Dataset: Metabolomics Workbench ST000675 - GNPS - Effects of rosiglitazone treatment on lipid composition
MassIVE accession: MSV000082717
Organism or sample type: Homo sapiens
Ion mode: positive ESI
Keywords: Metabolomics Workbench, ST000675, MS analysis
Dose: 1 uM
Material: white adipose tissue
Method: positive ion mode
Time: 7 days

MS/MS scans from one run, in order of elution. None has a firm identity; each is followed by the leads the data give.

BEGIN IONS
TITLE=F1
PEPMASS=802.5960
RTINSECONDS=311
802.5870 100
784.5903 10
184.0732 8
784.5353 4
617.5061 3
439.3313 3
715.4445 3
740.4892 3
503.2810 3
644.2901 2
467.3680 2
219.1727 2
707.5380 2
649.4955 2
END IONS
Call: Neutral losses: H2O to 784.5903. No formula scored well. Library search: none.

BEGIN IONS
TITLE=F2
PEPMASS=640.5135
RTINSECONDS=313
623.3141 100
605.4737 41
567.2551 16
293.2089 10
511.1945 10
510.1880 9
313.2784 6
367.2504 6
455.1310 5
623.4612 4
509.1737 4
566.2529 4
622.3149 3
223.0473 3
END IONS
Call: Composition C37H70NO7+; not identified further. Much of the strong signal is not assigned to this ion.

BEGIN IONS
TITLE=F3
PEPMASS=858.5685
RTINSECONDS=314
665.5048 100
283.0144 88
576.5119 66
800.5661 63 C48H74N5O5+ loss of C2H2O2
787.6024 47
776.5350 46
59.0633 38
453.3567 35
576.4933 27
497.3884 25
785.3890 23
END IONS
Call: Best ion formula, uncertain: C50H76N5O7+. This ion alone may not settle the call.

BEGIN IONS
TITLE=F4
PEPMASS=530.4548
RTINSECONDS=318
431.3525 100 C28H47O3+ loss of C6H13N
530.4572 34 C34H60NO3+ precursor
167.0720 15
413.3501 5
100.1145 4
413.3377 3
193.0852 2
181.0834 2
177.0891 2
163.0753 2
END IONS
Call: Likely formula C34H59NO3 ([M+H]+, ion C34H60NO3+).

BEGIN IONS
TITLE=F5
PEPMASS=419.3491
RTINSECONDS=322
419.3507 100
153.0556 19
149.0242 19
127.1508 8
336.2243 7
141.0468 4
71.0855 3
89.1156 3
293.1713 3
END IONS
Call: Best ion formula, uncertain: C27H47O3+. This spectrum alone may not be enough to confirm it.

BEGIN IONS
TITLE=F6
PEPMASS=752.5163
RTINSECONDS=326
752.5158 100 C40H76NNaO8P+ precursor
693.4395 18
569.4515 12
547.4667 5
146.9821 2 C2H5NaO4P+
309.2640 1
132.1405 1
735.4711 1
735.5323 1
END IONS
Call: Composition C40H76NNaO8P+; not identified further. Class: Glycerophospholipids.

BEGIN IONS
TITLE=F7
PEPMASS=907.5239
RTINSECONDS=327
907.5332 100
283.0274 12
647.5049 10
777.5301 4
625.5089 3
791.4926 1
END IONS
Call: Composition C47H81NaO13P+; not identified further. Class: Glycerophospholipids. This ion alone may not settle the call.

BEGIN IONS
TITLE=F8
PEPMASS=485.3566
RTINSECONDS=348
485.3579 100 C29H50NaO4+ precursor
467.3519 29 C29H48NaO3+ loss of H2O
441.3687 13 C28H50NaO2+ loss of CO2
219.0644 8
467.3277 3
425.1358 3
417.3667 1
END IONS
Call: Best ion formula, uncertain: C29H50NaO4+.
Possible structures for C29H50O4 [M+Na]+ (probability): Cc1c(C)c2c(c(C(O)O)c1O)CCC(C)(CCCC(C)CCCC(C)CCCC(C)C)O2: 7% | CC1=C(CCC(C)(O)CCCC(C)CCCC(C)CCCC(C)C)C(=O)C2(C)OC2(C)C1=O: 3% | Alpha-Tocospiro A, CC(=O)C1(O)C(C)=C(C)C(=O)C12CCC(C)(CCCC(C)CCCC(C)CCCC(C)C)O2: 3% | none of these: 87%

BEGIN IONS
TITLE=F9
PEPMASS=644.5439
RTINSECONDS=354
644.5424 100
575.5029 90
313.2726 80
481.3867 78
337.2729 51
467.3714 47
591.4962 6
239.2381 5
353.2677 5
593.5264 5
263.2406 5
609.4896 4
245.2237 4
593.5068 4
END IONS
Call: Best ion formula, uncertain: C37H74NO7+.

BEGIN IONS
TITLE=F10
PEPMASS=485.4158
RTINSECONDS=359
467.4088 100 C29H55O4+ loss of H2O
285.2454 30
467.3395 20
137.0570 14
467.4375 13
229.1902 8
59.0629 7
313.2831 6
425.1586 4
173.0804 2
END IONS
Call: Best ion formula, uncertain: C29H57O5+.

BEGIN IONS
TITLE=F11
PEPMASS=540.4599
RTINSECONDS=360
505.4237 100 C32H57O4+ loss of H2O + NH3
540.4639 50 C32H62NO5+ precursor
339.2879 20 C21H39O3+
243.1962 19 C14H27O3+
337.2738 15 C21H37O3+
499.3817 13
430.3808 9
281.2125 7 C17H29O3+
283.2334 6
311.2616 6
241.1847 6
269.2127 5 C16H29O3+
508.3251 5
523.4383 5 C32H59O5+ loss of NH3
END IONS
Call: Likely formula C32H58O5 ([M+NH4]+, ion C32H62NO5+). Class: Glycerolipids. This scan alone may not settle the call.

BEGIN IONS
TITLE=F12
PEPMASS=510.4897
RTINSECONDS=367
492.4776 100 C32H62NO2+ loss of H2O
236.2380 77 C16H30N+
264.2681 49 C18H34N+
510.4884 24 C32H64NO3+ precursor
469.3688 14
474.4611 13
224.2326 8
254.2465 8 C16H32NO+
252.2713 7
282.2777 5 C18H36NO+
256.2649 2
END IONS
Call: A weak lead: Cer 32:1;O2, C32H63NO3, [M+H]+.

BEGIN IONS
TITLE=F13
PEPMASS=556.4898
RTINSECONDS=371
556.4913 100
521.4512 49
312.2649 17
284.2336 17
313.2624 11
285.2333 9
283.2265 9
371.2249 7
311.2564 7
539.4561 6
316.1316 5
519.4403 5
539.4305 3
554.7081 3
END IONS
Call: Composition C33H66NO5+; not identified further.

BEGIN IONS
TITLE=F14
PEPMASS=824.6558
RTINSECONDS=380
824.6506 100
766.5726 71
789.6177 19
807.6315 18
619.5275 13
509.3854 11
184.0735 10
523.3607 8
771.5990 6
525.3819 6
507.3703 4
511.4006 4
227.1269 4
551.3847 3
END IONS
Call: Neutral losses: NH3 to 807.6315, H2O + NH3 to 789.6177. No formula scored well. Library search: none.

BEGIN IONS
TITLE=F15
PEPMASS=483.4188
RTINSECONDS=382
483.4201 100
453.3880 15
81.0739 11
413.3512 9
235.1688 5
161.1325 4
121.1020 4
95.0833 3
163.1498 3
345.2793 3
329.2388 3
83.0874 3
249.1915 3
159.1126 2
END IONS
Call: Best ion formula, uncertain: C33H55O2+. This ion alone may not settle the call.

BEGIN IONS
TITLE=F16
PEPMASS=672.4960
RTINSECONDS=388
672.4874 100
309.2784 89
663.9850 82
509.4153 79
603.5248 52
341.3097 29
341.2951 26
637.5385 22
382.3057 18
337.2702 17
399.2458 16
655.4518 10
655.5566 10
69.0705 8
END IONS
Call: Small ions: 69.0705 C5H9+. No formula scored well. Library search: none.

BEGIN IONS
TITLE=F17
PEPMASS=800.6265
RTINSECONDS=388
742.5729 100 C42H81NO7P+ loss of C2H6N2
184.0721 33
577.5173 9
765.6559 6
575.4998 6
469.3538 6
741.4760 6
467.3699 6
469.3763 6
601.5240 6 C39H69O4+
491.3713 5
185.0722 5
468.3732 5
492.3549 5 C24H51N3O5P+
END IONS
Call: A weak lead: SM 39:4;O3, C44H83N2O7P, [M+NH4]+. This scan alone may not settle the call.

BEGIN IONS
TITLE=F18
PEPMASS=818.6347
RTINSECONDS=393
760.5801 100 C42H83NO8P+ loss of C2H6N2
184.0742 14
END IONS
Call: Best ion formula, uncertain: C44H89N3O8P+. This ion alone may not settle the call.

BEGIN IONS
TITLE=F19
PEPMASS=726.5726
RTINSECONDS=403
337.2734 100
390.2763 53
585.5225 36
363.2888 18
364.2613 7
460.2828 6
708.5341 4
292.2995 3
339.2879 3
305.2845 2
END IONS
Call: Candidate ion formulas, none certain: C42H81NO6P+ 0.39. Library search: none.

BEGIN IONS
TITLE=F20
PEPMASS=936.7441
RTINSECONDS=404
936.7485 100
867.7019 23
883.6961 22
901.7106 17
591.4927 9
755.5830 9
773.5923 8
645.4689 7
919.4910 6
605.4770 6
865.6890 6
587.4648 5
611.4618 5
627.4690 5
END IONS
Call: Neutral losses: H2O + NH3 to 901.7106. No formula scored well. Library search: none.

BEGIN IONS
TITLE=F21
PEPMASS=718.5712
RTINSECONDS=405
577.5161 100 C37H69O4+
184.0726 16 C5H15NO4P+
END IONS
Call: Probably PC O-32:1, C40H80NO7P, as [M+H]+.

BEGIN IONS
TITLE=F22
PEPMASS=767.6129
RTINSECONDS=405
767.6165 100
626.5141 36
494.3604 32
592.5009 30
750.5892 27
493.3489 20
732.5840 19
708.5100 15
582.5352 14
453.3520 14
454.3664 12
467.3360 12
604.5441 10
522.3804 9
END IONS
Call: Neutral losses: NH3 to 750.5892, H2O + NH3 to 732.5840. No formula scored well. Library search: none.

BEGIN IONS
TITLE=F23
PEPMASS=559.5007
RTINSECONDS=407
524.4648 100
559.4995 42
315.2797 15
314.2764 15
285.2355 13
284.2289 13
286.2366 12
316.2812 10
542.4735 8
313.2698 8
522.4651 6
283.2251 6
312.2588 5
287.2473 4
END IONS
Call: Neutral losses: H2O + NH3 to 524.4648. Candidate ion formulas, none certain: C32H67N2O5+ 0.62. Top candidate: [M+NH4]+ of C32H63NO5. Under C32H67N2O5+: main product ions: 542.4735 C32H64NO5+, 524.4648 C32H62NO4+, 286.2366 C16H32NO3+, 283.2251 C17H31O3+. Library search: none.

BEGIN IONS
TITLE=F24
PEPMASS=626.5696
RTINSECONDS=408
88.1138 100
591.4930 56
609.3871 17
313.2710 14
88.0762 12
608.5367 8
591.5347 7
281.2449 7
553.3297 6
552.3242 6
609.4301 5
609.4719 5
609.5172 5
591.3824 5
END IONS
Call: Best ion formula, uncertain: C38H76NO5+. This scan alone may not settle the call.

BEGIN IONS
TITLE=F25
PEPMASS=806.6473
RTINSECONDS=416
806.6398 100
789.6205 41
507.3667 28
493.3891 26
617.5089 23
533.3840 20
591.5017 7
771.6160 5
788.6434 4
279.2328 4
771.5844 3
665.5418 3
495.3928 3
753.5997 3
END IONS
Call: Neutral losses: NH3 to 789.6205, H2O + NH3 to 771.6160. No formula scored well. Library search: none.

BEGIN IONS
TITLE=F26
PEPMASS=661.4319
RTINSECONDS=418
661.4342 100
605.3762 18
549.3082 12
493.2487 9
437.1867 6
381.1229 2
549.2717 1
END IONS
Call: Neutral losses: C4H8 to 605.3762. Candidate ion formulas, none certain: C42H62O4P+ 0.11. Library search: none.

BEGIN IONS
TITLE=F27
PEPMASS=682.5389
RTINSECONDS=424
682.5464 100 C43H72NO5+ precursor
665.5210 29
337.2748 26 C21H37O3+
647.4987 18 C43H67O4+ loss of H2O + NH3
361.2729 15 C23H37O3+
521.4541 12 C33H61O4+
409.2957 9 C24H41O5+
437.3268 9 C26H45O5+
385.2634 7
465.3634 7
493.3896 4 C30H53O5+
311.2332 4
387.2757 3
383.2705 3
END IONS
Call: Best ion formula, uncertain: C43H72NO5+.

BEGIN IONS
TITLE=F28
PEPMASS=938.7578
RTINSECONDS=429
938.7603 100 C55H104NO10+ precursor
869.7216 12
589.4804 11 C37H65O5+
591.4946 9 C37H67O5+
575.4978 9
613.4811 7
885.7124 6 C55H97O8+ loss of 2 H2O + NH3
629.4760 6
647.4809 6
851.7077 5
903.7307 5 C55H99O9+ loss of H2O + NH3
505.3531 5 C30H49O6+
467.3731 4 C28H51O5+
761.5855 3
END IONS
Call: Best ion formula, uncertain: C55H104NO10+. This ion alone may not settle the call.

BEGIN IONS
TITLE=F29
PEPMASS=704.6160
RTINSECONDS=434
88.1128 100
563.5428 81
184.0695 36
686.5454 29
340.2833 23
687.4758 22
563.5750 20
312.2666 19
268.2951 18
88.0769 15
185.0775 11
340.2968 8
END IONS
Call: Small ions: 88.1128 C5H14N+, 88.0769 C4H10NO+. No formula scored well. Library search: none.
